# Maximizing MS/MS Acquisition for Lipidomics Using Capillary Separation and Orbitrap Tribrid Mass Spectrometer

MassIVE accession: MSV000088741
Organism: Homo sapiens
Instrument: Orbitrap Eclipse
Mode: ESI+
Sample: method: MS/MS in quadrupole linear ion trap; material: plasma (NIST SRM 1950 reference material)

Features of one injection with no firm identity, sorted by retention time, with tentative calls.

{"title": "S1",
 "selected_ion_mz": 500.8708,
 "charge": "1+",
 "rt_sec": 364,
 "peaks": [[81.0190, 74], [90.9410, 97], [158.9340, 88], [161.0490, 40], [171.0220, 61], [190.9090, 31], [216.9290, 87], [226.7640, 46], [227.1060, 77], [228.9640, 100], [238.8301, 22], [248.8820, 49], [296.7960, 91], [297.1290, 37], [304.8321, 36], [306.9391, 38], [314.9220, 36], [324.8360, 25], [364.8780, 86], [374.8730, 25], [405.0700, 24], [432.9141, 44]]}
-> Reads as inorganic or metal-containing ion.

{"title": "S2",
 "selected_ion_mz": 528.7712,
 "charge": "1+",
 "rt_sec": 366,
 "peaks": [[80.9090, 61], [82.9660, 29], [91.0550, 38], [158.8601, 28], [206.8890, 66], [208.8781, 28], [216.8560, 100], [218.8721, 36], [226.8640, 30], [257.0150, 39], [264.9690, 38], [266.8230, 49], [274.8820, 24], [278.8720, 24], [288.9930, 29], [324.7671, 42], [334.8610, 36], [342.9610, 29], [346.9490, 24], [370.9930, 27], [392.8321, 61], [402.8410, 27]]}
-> Reads as inorganic or metal-containing ion.

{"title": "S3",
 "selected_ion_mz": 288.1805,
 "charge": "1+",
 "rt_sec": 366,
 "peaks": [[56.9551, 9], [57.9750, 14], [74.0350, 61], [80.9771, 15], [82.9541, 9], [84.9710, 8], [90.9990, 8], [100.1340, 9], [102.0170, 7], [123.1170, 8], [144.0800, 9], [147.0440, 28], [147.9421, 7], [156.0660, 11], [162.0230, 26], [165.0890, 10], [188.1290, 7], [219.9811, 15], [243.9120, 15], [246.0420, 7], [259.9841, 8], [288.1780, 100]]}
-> Not annotated.
